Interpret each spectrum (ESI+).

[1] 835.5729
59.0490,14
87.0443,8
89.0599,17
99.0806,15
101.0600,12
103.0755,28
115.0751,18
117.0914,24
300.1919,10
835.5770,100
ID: Fragments with one fitting formula: 117.0914 C6H13O2+, 103.0755 C5H11O2+, 101.0600 C5H9O2+, 99.0806 C6H11O+, 89.0599 C4H9O2+, 87.0443 C4H7O2+, 59.0490 C3H7O+. Retention 28.8 min.

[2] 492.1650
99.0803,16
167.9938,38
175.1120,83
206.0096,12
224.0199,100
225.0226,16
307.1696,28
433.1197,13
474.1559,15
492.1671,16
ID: Precursor loses H2O to 474.1559. Retention 28.6 min.

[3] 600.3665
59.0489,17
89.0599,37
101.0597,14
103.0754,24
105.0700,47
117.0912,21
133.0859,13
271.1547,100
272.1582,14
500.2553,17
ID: Fragments with one fitting formula: 133.0859 C6H13O3+, 117.0912 C6H13O2+, 105.0700 C8H9+, 103.0754 C5H11O2+, 101.0597 C5H9O2+, 89.0599 C4H9O2+, 59.0489 C3H7O+. Retention 27.9 min.

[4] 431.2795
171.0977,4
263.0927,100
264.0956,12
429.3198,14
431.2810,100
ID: Tentative formulas, best first: C26H39O5+ (54% of fragment height); C27H35N4O+ (52% of fragment height). Retention 28.6 min.

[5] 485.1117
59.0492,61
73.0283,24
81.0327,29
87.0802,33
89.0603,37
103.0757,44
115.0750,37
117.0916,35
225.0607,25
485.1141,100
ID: Fragments with one fitting formula: 117.0916 C6H13O2+, 103.0757 C5H11O2+, 89.0603 C4H9O2+, 73.0283 C3H5O2+, 59.0492 C3H7O+. Retention 28.5 min.

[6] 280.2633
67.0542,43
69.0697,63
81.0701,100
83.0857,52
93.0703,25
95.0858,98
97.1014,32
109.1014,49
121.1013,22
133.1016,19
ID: A weak lead: FA 18:2 amide, C18H33NO, [M+H]+. Retention 28.2 min.
Annotated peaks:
- 133.1016 C10H13+
- 121.1013 C9H13+
- 109.1014 C8H13+
- 97.1014 C7H13+
- 95.0858 C7H11+
- 93.0703 C7H9+
- 83.0857 C6H11+
- 81.0701 C6H9+
- 69.0697 C5H9+
- 67.0542 C5H7+

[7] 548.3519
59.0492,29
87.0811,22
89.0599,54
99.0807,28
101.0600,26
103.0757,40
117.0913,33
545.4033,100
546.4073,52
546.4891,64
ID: Fragments with one fitting formula: 117.0913 C6H13O2+, 103.0757 C5H11O2+, 101.0600 C5H9O2+, 99.0807 C6H11O+, 89.0599 C4H9O2+, 87.0811 C5H11O+, 59.0492 C3H7O+. Retention 28.4 min.

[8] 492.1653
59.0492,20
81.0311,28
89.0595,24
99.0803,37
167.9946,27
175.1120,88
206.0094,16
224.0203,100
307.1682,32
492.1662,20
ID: Fragments with one fitting formula: 89.0595 C4H9O2+, 59.0492 C3H7O+. Tentative formulas, best first: C22H31NNaO8S+ (87% of fragment height). Retention 28.6 min.

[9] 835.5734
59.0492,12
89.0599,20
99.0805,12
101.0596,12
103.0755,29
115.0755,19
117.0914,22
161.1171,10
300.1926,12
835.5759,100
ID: Fragments with one fitting formula: 117.0914 C6H13O2+, 115.0755 C6H11O2+, 103.0755 C5H11O2+, 99.0805 C6H11O+, 89.0599 C4H9O2+, 59.0492 C3H7O+. Retention 28.8 min.

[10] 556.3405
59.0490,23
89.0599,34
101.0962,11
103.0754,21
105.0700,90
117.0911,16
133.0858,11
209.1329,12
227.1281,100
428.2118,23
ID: Best ion formula, uncertain: C29H51NO7P+. This spectrum alone may not be enough to confirm it. Retention 28.0 min.
Annotated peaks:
- 227.1281 C12H19O4+
- 209.1329 C16H17+
- 117.0911 C6H13O2+
- 105.0700 C8H9+
- 103.0754 C5H11O2+
- 101.0962 C6H13O+
- 59.0490 C3H7O+

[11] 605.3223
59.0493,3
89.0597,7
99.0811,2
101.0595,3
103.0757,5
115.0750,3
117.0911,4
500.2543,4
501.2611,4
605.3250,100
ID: Fragments with one fitting formula: 117.0911 C6H13O2+, 103.0757 C5H11O2+, 99.0811 C6H11O+, 89.0597 C4H9O2+, 59.0493 C3H7O+. Retention 27.9 min.

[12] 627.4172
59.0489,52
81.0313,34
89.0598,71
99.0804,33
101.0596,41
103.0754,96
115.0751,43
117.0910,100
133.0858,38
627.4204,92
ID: Fragments with one fitting formula: 117.0910 C6H13O2+, 103.0754 C5H11O2+, 101.0596 C5H9O2+, 99.0804 C6H11O+, 89.0598 C4H9O2+, 59.0489 C3H7O+. Retention 28.8 min.

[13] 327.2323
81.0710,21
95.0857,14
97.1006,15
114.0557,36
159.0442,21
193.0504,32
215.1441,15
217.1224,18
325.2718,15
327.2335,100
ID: Best ion formula, uncertain: C17H36NaO2S+. Another ion of the same compound would help confirm this. Retention 28.2 min.

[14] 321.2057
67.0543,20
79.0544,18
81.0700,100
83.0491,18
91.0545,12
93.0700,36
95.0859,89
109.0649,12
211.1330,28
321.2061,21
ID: Likely 3,9-dicyclohex-3-enyl-2,4,8,10-tetraoxaspiro[5.5]undecane, C1=CCC(C2OCC3(CO2)COC(C2CC=CCC2)OC3)CC1 (C19H28O4, [M+H]+). Retention 28.1 min.
Possible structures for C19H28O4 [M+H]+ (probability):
- 3,9-dicyclohex-3-enyl-2,4,8,10-tetraoxaspiro[5.5]undecane, C1=CCC(C2OCC3(CO2)COC(C2CC=CCC2)OC3)CC1: 0.73
- other: 0.27
Annotated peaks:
- 321.2061 C19H29O4+ precursor
- 211.1330 C12H19O3+
- 109.0649 C7H9O+
- 95.0859 C7H11+
- 93.0700 C7H9+
- 91.0545 C7H7+
- 83.0491 C5H7O+
- 81.0700 C6H9+ from *C1CC=CCC1
- 79.0544 C6H7+
- 67.0543 C5H7+

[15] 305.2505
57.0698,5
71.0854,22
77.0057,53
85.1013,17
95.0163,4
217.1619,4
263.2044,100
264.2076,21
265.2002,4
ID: Likely formula C17H36O2S ([M+H]+, ion C17H37O2S+). Retention 28.2 min.
Possible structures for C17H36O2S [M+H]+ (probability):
- CCCCCCCCCCCCS(=O)CCOC(C)C (in silico): 0.16
- other: 0.84
Annotated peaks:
- 263.2044 C14H31O2S+
- 217.1619 C12H25OS+
- 95.0163 C2H7O2S+
- 85.1013 C6H13+
- 77.0057 C2H5OS+
- 71.0854 C5H11+
- 57.0698 C4H9+

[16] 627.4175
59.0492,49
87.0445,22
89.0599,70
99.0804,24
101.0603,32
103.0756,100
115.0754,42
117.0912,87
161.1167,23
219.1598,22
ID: Fragments with one fitting formula: 117.0912 C6H13O2+, 115.0754 C6H11O2+, 103.0756 C5H11O2+, 101.0603 C5H9O2+, 99.0804 C6H11O+, 89.0599 C4H9O2+, 87.0445 C4H7O2+, 59.0492 C3H7O+. Retention 28.5 min.

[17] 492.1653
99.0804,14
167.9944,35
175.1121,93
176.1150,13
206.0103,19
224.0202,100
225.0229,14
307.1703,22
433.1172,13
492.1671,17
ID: Fragments with one fitting formula: 99.0804 C6H11O+. Retention 28.7 min.

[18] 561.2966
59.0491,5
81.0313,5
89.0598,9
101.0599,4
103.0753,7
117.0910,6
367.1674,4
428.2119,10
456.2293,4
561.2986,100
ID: Fragments with one fitting formula: 117.0910 C6H13O2+, 103.0753 C5H11O2+, 101.0599 C5H9O2+, 89.0598 C4H9O2+, 59.0491 C3H7O+. Retention 27.9 min.

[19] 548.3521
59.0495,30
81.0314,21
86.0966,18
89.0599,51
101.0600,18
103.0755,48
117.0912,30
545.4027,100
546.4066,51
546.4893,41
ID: Fragments with one fitting formula: 117.0912 C6H13O2+, 103.0755 C5H11O2+, 101.0600 C5H9O2+, 89.0599 C4H9O2+, 86.0966 C5H12N+, 59.0495 C3H7O+. Retention 28.4 min.

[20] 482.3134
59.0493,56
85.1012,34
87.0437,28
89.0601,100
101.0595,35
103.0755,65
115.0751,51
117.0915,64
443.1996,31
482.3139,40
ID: Fragments with one fitting formula: 117.0915 C6H13O2+, 103.0755 C5H11O2+, 89.0601 C4H9O2+, 87.0437 C4H7O2+, 85.1012 C6H13+, 59.0493 C3H7O+. Tentative formulas, best first: C23H48NO7S+ (74% of fragment height). Retention 28.8 min.

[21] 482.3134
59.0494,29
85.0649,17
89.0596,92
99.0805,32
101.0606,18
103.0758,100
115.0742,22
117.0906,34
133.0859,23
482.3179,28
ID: Fragments with one fitting formula: 133.0859 C6H13O3+, 103.0758 C5H11O2+, 101.0606 C5H9O2+, 99.0805 C6H11O+, 89.0596 C4H9O2+, 85.0649 C5H9O+, 59.0494 C3H7O+. Retention 28.8 min.

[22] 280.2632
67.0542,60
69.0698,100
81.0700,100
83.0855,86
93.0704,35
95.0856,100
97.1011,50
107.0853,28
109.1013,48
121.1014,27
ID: A weak lead: FA 18:2 amide, C18H33NO, [M+H]+. Retention 28.3 min.
Annotated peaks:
- 121.1014 C9H13+
- 109.1013 C8H13+
- 107.0853 C8H11+
- 97.1011 C7H13+
- 95.0856 C7H11+
- 93.0704 C7H9+
- 83.0855 C6H11+
- 81.0700 C6H9+
- 69.0698 C5H9+
- 67.0542 C5H7+

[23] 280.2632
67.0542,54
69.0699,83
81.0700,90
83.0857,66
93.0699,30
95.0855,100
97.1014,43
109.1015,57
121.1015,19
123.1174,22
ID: A weak lead: FA 18:2 amide, C18H33NO, [M+H]+. Retention 28.2 min.
Annotated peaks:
- 123.1174 C9H15+
- 121.1015 C9H13+
- 109.1015 C8H13+
- 97.1014 C7H13+
- 95.0855 C7H11+
- 93.0699 C7H9+
- 83.0857 C6H11+
- 81.0700 C6H9+
- 69.0699 C5H9+
- 67.0542 C5H7+

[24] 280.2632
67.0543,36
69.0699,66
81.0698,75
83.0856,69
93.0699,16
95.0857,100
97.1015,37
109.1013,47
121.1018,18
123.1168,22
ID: A weak lead: FA 18:2 amide, C18H33NO, [M+H]+. Retention 28.2 min.
Annotated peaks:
- 123.1168 C9H15+
- 121.1018 C9H13+
- 109.1013 C8H13+
- 97.1015 C7H13+
- 95.0857 C7H11+
- 93.0699 C7H9+
- 83.0856 C6H11+
- 81.0698 C6H9+
- 69.0699 C5H9+
- 67.0543 C5H7+

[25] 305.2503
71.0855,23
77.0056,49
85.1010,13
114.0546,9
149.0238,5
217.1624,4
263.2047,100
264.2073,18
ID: Likely formula C17H36O2S ([M+H]+, ion C17H37O2S+). Retention 28.1 min.
Possible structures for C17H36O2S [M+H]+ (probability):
- CCCCCCCCCCCCS(=O)CCOC(C)C (in silico): 0.16
- other: 0.84
Annotated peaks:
- 263.2047 C14H31O2S+
- 217.1624 C12H25OS+
- 85.1010 C6H13+
- 77.0056 C2H5OS+
- 71.0855 C5H11+

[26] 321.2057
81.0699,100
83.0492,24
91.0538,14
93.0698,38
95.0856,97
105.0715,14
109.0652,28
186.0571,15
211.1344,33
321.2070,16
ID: Likely 3,9-dicyclohex-3-enyl-2,4,8,10-tetraoxaspiro[5.5]undecane, C1=CCC(C2OCC3(CO2)COC(C2CC=CCC2)OC3)CC1 (C19H28O4, [M+H]+). Retention 28.0 min.
Possible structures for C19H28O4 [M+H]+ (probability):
- 3,9-dicyclohex-3-enyl-2,4,8,10-tetraoxaspiro[5.5]undecane, C1=CCC(C2OCC3(CO2)COC(C2CC=CCC2)OC3)CC1: 0.73
- other: 0.27
Annotated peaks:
- 321.2070 C19H29O4+ precursor
- 109.0652 C7H9O+
- 95.0856 C7H11+
- 93.0698 C7H9+
- 91.0538 C7H7+
- 83.0492 C5H7O+
- 81.0699 C6H9+ from *C1CC=CCC1

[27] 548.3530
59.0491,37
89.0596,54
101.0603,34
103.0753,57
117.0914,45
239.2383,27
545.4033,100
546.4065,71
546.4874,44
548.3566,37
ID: Fragments with one fitting formula: 117.0914 C6H13O2+, 103.0753 C5H11O2+, 101.0603 C5H9O2+, 89.0596 C4H9O2+, 59.0491 C3H7O+. Retention 28.4 min.

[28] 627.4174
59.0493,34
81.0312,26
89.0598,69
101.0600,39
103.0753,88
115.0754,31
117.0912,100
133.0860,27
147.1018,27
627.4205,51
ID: Fragments with one fitting formula: 147.1018 C7H15O3+, 133.0860 C6H13O3+, 117.0912 C6H13O2+, 115.0754 C6H11O2+, 103.0753 C5H11O2+, 101.0600 C5H9O2+, 89.0598 C4H9O2+, 59.0493 C3H7O+. Retention 28.8 min.

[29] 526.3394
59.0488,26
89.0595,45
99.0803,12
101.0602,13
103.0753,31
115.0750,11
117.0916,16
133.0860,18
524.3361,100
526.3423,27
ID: Fragments with one fitting formula: 133.0860 C6H13O3+, 117.0916 C6H13O2+, 103.0753 C5H11O2+, 101.0602 C5H9O2+, 89.0595 C4H9O2+, 59.0488 C3H7O+. Retention 28.6 min.

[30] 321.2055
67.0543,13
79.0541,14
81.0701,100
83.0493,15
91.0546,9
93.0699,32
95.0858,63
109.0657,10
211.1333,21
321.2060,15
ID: Likely 3,9-dicyclohex-3-enyl-2,4,8,10-tetraoxaspiro[5.5]undecane, C1=CCC(C2OCC3(CO2)COC(C2CC=CCC2)OC3)CC1 (C19H28O4, [M+H]+). Retention 28.0 min.
Possible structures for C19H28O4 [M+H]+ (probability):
- 3,9-dicyclohex-3-enyl-2,4,8,10-tetraoxaspiro[5.5]undecane, C1=CCC(C2OCC3(CO2)COC(C2CC=CCC2)OC3)CC1: 0.74
- other: 0.26
Annotated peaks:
- 321.2060 C19H29O4+ precursor
- 211.1333 C12H19O3+
- 109.0657 C7H9O+
- 95.0858 C7H11+
- 93.0699 C7H9+
- 91.0546 C7H7+
- 83.0493 C5H7O+
- 81.0701 C6H9+ from *C1CC=CCC1
- 79.0541 C6H7+
- 67.0543 C5H7+

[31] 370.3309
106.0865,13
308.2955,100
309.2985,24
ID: A weak lead: FA 18:1 amide of 2-(2-aminoethoxy)ethanol, C22H43NO3, [M+H]+. Retention 28.3 min.
Annotated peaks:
- 308.2955 C20H38NO+
- 106.0865 C4H12NO2+

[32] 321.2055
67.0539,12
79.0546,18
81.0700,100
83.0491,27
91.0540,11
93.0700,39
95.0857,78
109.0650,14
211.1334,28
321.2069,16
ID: Likely 3,9-dicyclohex-3-enyl-2,4,8,10-tetraoxaspiro[5.5]undecane, C1=CCC(C2OCC3(CO2)COC(C2CC=CCC2)OC3)CC1 (C19H28O4, [M+H]+). Retention 28.0 min.
Possible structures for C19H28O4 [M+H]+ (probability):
- 3,9-dicyclohex-3-enyl-2,4,8,10-tetraoxaspiro[5.5]undecane, C1=CCC(C2OCC3(CO2)COC(C2CC=CCC2)OC3)CC1: 0.74
- other: 0.26
Annotated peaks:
- 321.2069 C19H29O4+ precursor
- 211.1334 C12H19O3+
- 109.0650 C7H9O+
- 95.0857 C7H11+
- 93.0700 C7H9+
- 91.0540 C7H7+
- 83.0491 C5H7O+
- 81.0700 C6H9+ from *C1CC=CCC1
- 79.0546 C6H7+
- 67.0539 C5H7+

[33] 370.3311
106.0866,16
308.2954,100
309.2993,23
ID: A weak lead: FA 18:1 amide of 2-(2-aminoethoxy)ethanol, C22H43NO3, [M+H]+. Retention 28.2 min.
Annotated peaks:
- 308.2954 C20H38NO+
- 106.0866 C4H12NO2+

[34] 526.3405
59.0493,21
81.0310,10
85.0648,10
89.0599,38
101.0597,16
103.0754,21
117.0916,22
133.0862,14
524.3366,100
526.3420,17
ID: Fragments with one fitting formula: 133.0862 C6H13O3+, 117.0916 C6H13O2+, 103.0754 C5H11O2+, 101.0597 C5H9O2+, 89.0599 C4H9O2+, 85.0648 C5H9O+, 59.0493 C3H7O+. Retention 28.5 min.

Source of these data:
Species: Streptomyces
Mass spectrometer: maXis
Preparation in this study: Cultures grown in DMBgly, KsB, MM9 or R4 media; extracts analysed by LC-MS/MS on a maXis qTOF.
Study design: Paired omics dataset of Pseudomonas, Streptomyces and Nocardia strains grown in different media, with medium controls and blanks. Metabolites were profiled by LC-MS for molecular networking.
Sample: medium: R4; strain: DH12
Study: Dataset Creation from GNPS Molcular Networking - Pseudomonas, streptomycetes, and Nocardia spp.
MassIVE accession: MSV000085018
